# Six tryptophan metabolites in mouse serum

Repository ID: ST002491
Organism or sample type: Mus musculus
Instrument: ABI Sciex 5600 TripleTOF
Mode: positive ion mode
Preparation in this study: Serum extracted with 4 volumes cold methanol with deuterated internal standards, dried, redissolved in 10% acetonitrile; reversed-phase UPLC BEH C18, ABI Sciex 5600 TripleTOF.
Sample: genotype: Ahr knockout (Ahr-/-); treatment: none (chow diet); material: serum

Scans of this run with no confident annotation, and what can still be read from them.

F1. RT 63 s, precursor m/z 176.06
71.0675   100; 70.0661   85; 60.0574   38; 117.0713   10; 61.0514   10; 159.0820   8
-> Reads as inorganic or metal-containing ion. This scan alone may not settle the call. Confidence 0.78.

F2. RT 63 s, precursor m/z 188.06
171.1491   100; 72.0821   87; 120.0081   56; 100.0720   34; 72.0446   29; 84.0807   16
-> Reads as inorganic or metal-containing ion. This scan alone may not settle the call. Confidence 0.78.

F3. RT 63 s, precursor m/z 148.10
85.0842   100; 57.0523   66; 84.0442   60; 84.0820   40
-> Reads as inorganic or metal-containing ion. This scan alone may not settle the call. Confidence 0.73.

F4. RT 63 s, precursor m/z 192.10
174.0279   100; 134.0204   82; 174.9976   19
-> Reads as inorganic or metal-containing ion. This scan alone may not settle the call. Confidence 0.78.

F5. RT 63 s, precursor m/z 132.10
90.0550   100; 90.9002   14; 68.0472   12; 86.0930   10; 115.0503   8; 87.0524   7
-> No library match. No formula scored well. Low-mass fragments fit 90.0550 C3H8NO2+.

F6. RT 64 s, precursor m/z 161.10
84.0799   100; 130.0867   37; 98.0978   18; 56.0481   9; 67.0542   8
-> Reads as inorganic or metal-containing ion. This scan alone may not settle the call. Confidence 0.78.

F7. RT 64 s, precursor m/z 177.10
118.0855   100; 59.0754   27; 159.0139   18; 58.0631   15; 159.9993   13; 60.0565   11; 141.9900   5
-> Reads as inorganic or metal-containing ion. This scan alone may not settle the call. Confidence 0.78.

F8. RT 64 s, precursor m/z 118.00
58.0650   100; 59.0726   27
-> Reads as inorganic or metal-containing ion. This scan alone may not settle the call. Confidence 0.78.

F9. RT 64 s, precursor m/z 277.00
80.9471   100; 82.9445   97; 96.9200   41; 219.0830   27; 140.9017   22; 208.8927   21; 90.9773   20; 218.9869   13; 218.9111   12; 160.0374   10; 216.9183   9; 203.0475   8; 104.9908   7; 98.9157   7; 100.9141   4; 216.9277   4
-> Reads as inorganic or metal-containing ion. Confidence 0.80.

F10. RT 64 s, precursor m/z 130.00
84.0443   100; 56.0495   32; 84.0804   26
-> Reads as inorganic or metal-containing ion. This scan alone may not settle the call. Confidence 0.78.

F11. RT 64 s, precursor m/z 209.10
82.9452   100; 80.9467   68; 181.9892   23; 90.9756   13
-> Reads as inorganic or metal-containing ion. Confidence 0.80.

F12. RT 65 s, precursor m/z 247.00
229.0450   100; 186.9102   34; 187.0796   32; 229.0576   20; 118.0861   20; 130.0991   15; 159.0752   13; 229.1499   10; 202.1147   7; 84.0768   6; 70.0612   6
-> Reads as inorganic or metal-containing ion. This scan alone may not settle the call. Confidence 0.78.

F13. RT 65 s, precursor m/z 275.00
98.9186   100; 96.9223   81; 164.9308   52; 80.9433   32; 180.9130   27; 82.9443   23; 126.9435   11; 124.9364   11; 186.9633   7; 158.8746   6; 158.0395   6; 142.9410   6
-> Reads as inorganic or metal-containing ion. Confidence 0.80.

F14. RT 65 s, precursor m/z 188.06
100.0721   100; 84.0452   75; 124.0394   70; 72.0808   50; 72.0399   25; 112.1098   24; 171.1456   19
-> Reads as inorganic or metal-containing ion. This scan alone may not settle the call. Confidence 0.78.

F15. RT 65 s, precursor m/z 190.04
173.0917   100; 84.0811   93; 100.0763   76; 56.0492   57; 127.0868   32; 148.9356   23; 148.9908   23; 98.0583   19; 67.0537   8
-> Reads as inorganic or metal-containing ion. This scan alone may not settle the call. Confidence 0.78.

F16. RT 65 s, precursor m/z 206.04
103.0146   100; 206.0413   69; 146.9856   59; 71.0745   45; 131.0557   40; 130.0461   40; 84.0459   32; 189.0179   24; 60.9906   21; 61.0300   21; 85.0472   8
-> Reads as inorganic or metal-containing ion. This scan alone may not settle the call. Confidence 0.78.
